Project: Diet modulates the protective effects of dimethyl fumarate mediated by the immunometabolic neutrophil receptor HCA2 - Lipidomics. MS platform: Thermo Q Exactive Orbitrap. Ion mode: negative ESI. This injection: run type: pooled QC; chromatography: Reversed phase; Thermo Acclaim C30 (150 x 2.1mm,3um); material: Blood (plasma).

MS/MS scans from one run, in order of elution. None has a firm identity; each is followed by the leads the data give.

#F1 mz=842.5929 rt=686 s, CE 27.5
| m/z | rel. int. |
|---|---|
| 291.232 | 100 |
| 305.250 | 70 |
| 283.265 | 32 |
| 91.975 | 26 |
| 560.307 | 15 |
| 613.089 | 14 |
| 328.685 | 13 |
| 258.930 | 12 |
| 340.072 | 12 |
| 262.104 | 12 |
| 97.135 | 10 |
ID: Best ion formula, uncertain: C46H85NO10P-. Likely class: Glycerophospholipids.
Annotated peaks: 305.250 C20H33O2-; 291.232 C19H31O2-; 283.265 C18H35O2-

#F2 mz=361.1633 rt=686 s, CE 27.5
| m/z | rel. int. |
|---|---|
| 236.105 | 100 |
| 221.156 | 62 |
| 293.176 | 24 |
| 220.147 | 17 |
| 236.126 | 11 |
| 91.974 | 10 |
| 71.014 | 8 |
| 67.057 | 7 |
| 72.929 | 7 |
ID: Precursor loses C2H8NO4P to 220.147. By mass alone: 71.014 C3H3O2-, 67.057 C5H7-. Formula candidates: C20H25O6- 0.48.

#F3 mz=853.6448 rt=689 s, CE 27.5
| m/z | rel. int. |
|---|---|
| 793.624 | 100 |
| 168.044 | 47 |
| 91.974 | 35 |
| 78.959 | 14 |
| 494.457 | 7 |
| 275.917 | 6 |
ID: Probably SM 42:4;O2, C47H89N2O6P, as [M+HCOO]-.
Annotated peaks: 793.624 C46H86N2O6P- (loss of C2H4O2); 494.457 C31H60NO3-; 168.044 C4H11NO4P-; 78.959 O3P-

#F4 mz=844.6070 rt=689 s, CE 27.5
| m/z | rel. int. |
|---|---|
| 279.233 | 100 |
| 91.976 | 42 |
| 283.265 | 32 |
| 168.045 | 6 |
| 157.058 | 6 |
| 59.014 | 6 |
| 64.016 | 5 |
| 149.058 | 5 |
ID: A weak lead: PC 36:2, C44H84NO8P, [M+CH3COO]-.
Annotated peaks: 283.265 C18H35O2-; 279.233 C18H31O2-; 168.045 C4H11NO4P-; 59.014 C2H3O2-

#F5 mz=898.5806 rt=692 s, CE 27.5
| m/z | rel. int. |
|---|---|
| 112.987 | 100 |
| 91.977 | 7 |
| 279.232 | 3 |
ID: Best ion formula, uncertain: C46H86NNaO12P-. Another ion of the same compound would help confirm this.

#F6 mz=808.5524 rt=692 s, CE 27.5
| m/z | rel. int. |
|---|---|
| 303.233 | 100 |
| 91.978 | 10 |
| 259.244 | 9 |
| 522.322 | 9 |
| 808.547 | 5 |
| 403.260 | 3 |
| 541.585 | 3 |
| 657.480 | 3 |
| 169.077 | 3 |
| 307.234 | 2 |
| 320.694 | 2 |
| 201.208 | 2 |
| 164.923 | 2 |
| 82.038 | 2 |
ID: Likely formula C45H80NO9P ([M-H]-, ion C45H79NO9P-). Likely class: Glycerophospholipids.
Possible structures for C45H80NO9P [M-H]- (probability): CCCCCC=CCC=CCC=CCC=CCCCC(=O)OC(COC(C)=O)COP(=O)(O)OCCNC(=O)CCCCCCCCCCCCCCCCC (0.19); CCCCCC=CCC=CCC=CCC=CCCCC(=O)OCC(COP(=O)(O)OCCNC(=O)CCCCCCCCCCCCCCCCC)OC(C)=O (0.12); CCCCCC=CCC=CCC=CCC=CCCCC(=O)OCC(COP(=O)(O)OCCNC(=O)CCCCCCC)OC(=O)CCCCCCCCCCC (0.03); CCCCCC=CCC=CCC=CCC=CCCCC(=O)OCC(COP(=O)(O)OCCNC(=O)CCCCC)OC(=O)CCCCCCCCCCCCC (0.03); something else (0.63)
Annotated peaks: 808.547 C45H79NO9P- (precursor); 522.322 C25H49NO8P-; 303.233 C20H31O2-; 259.244 C19H31-

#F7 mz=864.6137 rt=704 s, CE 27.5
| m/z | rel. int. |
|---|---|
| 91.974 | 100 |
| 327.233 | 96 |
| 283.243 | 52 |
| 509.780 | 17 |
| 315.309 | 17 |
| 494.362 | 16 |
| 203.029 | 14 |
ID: A weak lead: PC O-40:6, C48H86NO7P, [M+HCOO]-. This scan alone may not settle the call.
Annotated peaks: 315.309 C23H39-; 283.243 C21H31-

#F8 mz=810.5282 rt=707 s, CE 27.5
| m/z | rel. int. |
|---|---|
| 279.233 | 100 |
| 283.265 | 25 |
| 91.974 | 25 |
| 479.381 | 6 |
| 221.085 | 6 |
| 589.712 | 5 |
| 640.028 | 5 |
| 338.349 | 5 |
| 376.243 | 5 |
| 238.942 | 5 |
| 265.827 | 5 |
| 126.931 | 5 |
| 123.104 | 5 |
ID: Probably PS 38:4, C44H78NO10P, as [M-H]-.
Annotated peaks: 283.265 C18H35O2-; 279.233 C18H31O2-

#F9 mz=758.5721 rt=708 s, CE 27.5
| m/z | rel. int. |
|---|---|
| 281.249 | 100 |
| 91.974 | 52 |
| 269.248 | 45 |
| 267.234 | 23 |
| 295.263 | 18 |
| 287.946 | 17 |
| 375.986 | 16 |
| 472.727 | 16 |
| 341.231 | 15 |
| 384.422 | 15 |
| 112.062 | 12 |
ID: Likely formula C42H82NO8P ([M-H]-, ion C42H81NO8P-). Likely class: Glycerophospholipids.
Annotated peaks: 384.422 C25H54NO-; 341.231 C26H29-; 295.263 C19H35O2-; 281.249 C18H33O2-; 269.248 C17H33O2-; 267.234 C17H31O2-

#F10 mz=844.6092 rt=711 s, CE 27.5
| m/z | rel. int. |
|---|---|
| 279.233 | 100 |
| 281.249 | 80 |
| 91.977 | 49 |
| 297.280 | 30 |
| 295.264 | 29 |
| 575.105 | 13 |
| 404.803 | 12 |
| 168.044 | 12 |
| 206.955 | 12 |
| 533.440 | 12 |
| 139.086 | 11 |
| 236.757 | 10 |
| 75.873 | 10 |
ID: Best ion formula, uncertain: C46H87NO10P-.
Annotated peaks: 297.280 C19H37O2-; 295.264 C19H35O2-; 281.249 C18H33O2-; 279.233 C18H31O2-; 206.955 CH4O10P-; 168.044 C4H11NO4P-

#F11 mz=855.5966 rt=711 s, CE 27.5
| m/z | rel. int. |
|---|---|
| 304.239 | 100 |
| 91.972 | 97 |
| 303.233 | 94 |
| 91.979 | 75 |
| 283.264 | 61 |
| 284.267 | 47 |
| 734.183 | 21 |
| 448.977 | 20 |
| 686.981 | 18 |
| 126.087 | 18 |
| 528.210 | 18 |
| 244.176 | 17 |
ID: Ion formula C47H85NO10P-; adduct and structure open. What was isolated is the M+1 isotope of that ion.

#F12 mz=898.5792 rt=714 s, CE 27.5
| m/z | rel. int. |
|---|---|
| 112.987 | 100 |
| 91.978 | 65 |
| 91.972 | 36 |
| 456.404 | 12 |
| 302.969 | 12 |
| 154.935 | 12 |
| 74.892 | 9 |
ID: Best ion formula, uncertain: C46H86NNaO12P-. Another ion of the same compound would help confirm this.
Annotated peaks: 456.404 C27H54NO4-

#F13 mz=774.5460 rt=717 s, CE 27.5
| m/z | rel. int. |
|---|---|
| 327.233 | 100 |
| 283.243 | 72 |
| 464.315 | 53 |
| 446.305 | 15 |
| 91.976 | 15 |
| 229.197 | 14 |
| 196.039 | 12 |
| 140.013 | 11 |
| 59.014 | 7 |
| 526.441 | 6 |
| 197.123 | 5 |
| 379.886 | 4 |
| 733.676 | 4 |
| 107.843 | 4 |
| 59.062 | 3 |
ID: A weak lead: PE O-40:7, C45H78NO7P, [M-H]-.
Annotated peaks: 526.441 C31H61NO3P-; 446.305 C23H45NO5P-; 283.243 C21H31-; 229.197 C17H25-; 196.039 C5H11NO5P-; 59.014 C2H3O2-

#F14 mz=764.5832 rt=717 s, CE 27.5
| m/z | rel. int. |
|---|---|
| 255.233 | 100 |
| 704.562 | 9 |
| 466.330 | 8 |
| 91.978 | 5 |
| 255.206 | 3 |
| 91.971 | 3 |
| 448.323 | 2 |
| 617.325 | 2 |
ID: Likely formula C40H82NO7P ([M+HCOO]-, ion C41H83NO9P-). Likely class: Glycerophospholipids.
Annotated peaks: 704.562 C39H79NO7P- (loss of C2H4O2); 466.330 C23H49NO6P-; 255.233 C16H31O2-

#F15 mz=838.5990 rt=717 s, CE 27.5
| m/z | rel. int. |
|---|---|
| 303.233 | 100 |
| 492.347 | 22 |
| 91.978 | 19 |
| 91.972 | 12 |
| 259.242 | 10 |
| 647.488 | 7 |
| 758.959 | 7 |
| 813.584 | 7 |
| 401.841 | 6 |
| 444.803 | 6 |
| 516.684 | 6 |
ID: Likely formula C46H84NO7P ([M+HCOO]-, ion C47H85NO9P-). Likely class: Glycerophospholipids.
Annotated peaks: 492.347 C25H51NO6P-; 303.233 C20H31O2-; 259.242 C19H31-

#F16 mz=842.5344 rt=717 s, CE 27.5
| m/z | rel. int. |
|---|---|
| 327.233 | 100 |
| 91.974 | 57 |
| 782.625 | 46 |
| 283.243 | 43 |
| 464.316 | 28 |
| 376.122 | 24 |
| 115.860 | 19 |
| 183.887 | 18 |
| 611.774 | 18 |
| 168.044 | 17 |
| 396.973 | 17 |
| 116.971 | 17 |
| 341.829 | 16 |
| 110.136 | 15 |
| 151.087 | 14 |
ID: Probably PE O-40:7, C45H78NO7P, as [M-H+HCOONa]-. Another ion of the same compound would help confirm this.

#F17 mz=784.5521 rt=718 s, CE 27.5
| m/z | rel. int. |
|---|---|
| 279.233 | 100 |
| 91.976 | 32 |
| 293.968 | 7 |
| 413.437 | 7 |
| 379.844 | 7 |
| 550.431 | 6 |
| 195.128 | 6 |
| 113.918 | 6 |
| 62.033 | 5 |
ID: [M-H]- of C43H80NO9P; a weak lead is CCCCCC=CCC=CCCCCCCCC(=O)OC(COC(=O)CCCCCCCCCCCCCCC)COP(=O)(O)OCCNC(=O)CCC or something close to it. This scan alone may not settle the call.
Possible structures for C43H80NO9P [M-H]- (probability): CCCCCC=CCC=CCCCCCCCC(=O)OC(COC(=O)CCCCCCCCCCCCCCC)COP(=O)(O)OCCNC(=O)CCC (0.04); CCCCCC=CCC=CCCCCCCCC(=O)OC(COC(C)=O)COP(=O)(O)OCCNC(=O)CCCCCCCCCCCCCCCCC (0.04); CCCCCC=CCC=CCCCCCCCC(=O)OCC(COP(=O)(O)OCCNC(=O)CCCCCCCCCCCCCCCCC)OC(C)=O (0.03); something else (0.89)
Annotated peaks: 413.437 C27H57O2-; 279.233 C18H31O2-

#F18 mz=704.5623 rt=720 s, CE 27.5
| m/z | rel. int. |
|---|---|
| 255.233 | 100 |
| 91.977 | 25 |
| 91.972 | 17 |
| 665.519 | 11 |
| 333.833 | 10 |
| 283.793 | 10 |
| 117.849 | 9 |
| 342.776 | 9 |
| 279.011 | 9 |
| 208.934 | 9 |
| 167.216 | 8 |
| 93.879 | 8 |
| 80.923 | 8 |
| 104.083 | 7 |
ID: Likely formula C39H80NO7P ([M-H]-, ion C39H79NO7P-). Likely class: Glycerophospholipids. This scan alone may not settle the call.
Annotated peaks: 255.233 C16H31O2-

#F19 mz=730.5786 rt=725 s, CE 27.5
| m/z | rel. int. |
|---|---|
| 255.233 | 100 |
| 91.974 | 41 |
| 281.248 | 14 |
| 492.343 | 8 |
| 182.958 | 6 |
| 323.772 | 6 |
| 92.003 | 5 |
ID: Likely formula C41H82NO7P ([M-H]-, ion C41H81NO7P-). This scan alone may not settle the call.
Annotated peaks: 281.248 C18H33O2-; 255.233 C16H31O2-
